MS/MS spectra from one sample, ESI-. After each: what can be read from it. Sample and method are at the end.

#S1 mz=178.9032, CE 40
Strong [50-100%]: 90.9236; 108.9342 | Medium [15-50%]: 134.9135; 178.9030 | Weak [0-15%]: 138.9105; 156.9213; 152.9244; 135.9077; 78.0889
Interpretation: Likely inorganic or metal-containing ion. Confidence 0.80. Eluted at 25.6 min.

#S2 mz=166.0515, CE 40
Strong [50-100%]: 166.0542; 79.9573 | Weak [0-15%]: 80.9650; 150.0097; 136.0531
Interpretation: Likely formula C5H13NO3S ([M-H]-, ion C5H12NO3S-). Class: Organic sulfonic acids and derivatives. Confidence 0.82. Eluted at 26.0 min.
Assigned peaks: 80.9650: HO3S- (loss of C5H11N); 166.0542: C5H12NO3S- precursor
Possible structures for C5H13NO3S [M-H]- (probability): 5-aminopentane-1-sulfonic acid, NCCCCCS(=O)(=O)O (5%); 2-(propylamino)ethanesulfonic acid, CCCNCCS(=O)(=O)O (5%); 2-methyl-1-(methylamino)propane-1-sulfonic acid, CNC(C(C)C)S(=O)(=O)O (4%); 3-amino-2-methylbutane-2-sulfonic acid, CC(N)C(C)(C)S(=O)(=O)O (4%); something else (82%)

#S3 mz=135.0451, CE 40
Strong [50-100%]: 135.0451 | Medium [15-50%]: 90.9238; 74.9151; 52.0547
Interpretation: Best ion formula, uncertain: C8H7O2-. The spectrum may be mixed. Eluted at 25.7 min.

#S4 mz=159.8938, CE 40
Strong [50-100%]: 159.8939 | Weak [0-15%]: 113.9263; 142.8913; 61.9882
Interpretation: Likely inorganic or metal-containing ion. Confidence 0.80. Eluted at 25.5 min.

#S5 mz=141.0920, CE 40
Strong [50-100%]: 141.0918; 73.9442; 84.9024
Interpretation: Best ion formula, uncertain: C8H13O2-. Possibly formed in the source. The spectrum may be mixed. Eluted at 25.7 min.

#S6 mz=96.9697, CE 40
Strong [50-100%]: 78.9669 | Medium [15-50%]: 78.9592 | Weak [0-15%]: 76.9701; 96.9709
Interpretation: Likely inorganic or metal-containing ion. Confidence 0.80. Eluted at 25.7 min.

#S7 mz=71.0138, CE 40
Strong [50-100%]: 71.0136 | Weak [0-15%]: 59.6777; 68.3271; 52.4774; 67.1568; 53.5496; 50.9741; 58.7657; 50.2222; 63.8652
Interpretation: Best ion formula, uncertain: C3H3O2-. Possibly formed in the source. Some main peaks are unassigned, so the spectrum may be mixed. Eluted at 25.7 min.

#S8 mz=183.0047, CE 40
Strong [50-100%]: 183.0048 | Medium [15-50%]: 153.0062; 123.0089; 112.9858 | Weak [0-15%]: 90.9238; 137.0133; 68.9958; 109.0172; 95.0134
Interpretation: Likely formula C6H4N2O5 ([M-H]-, ion C6H3N2O5-). The spectrum may be mixed. Eluted at 25.8 min.

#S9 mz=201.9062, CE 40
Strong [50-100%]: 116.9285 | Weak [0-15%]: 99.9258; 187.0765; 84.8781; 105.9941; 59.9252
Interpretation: Likely inorganic or metal-containing ion. Confidence 0.65. Eluted at 25.6 min.

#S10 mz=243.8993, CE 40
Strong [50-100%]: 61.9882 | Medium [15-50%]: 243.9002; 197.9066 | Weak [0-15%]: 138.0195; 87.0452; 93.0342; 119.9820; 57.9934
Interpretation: Unassigned. Eluted at 25.6 min.

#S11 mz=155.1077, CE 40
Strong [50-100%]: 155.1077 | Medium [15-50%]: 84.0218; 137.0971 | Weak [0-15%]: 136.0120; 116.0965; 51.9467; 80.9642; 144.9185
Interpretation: Likely formula C9H16O2 ([M-H]-, ion C9H15O2-). Confidence 0.74. Eluted at 25.5 min.
Assigned peaks: 137.0971: C9H13O- (loss of H2O); 155.1077: C9H15O2- precursor
Possible structures for C9H16O2 [M-H]- (probability): 4-Hydroxynonenal, CCCCCC(O)C=CC=O (34%); something else (66%)

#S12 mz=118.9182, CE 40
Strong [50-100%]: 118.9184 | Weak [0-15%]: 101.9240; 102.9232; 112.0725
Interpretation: Likely inorganic or metal-containing ion. This scan alone may not settle the call. Confidence 0.78. Eluted at 25.6 min.

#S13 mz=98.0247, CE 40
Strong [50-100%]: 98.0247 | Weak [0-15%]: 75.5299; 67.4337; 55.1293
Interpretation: Best ion formula, uncertain: C4H4NO2-. Possibly formed in the source. Eluted at 25.7 min.

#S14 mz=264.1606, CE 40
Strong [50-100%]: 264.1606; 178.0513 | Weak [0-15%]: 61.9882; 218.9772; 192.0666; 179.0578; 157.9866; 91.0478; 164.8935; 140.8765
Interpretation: Ion formula C15H22NO3-; adduct and structure open. This scan alone may not settle the call. Confidence 0.91. Eluted at 25.9 min.
Assigned peaks: 178.0513: C9H8NO3- (loss of C6H14); 192.0666: C10H10NO3- (loss of C5H12); 264.1606: C15H22NO3- precursor

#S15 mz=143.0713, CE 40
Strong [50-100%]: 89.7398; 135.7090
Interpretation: Best ion formula, uncertain: C7H11O3-. This scan alone may not settle the call. The spectrum may be mixed. Eluted at 25.6 min.

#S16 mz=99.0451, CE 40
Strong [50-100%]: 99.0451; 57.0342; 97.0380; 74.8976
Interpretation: Likely formula C5H8O2 ([M-H]-, ion C5H7O2-). The spectrum may be mixed. Eluted at 25.7 min.

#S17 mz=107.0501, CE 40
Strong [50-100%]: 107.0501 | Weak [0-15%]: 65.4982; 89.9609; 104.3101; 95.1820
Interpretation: Best ion formula, uncertain: C7H7O-. Possibly formed in the source. Eluted at 25.7 min.

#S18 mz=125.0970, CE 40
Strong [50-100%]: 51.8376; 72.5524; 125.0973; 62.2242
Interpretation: Ion formula C8H13O-; adduct and structure open. Possibly formed in the source. Some main peaks are unassigned, so the spectrum may be mixed. The spectrum may be mixed. Eluted at 25.7 min.

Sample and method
MS platform: Thermo Q Exactive HF-X Orbitrap
Run details: run type: pooled QC; method: negative ion data-dependent MS/MS; material: Blood (serum); chromatography: HILIC; SeQuant ZIC- pHILIC (150 x 2.1mm,5um)
Project: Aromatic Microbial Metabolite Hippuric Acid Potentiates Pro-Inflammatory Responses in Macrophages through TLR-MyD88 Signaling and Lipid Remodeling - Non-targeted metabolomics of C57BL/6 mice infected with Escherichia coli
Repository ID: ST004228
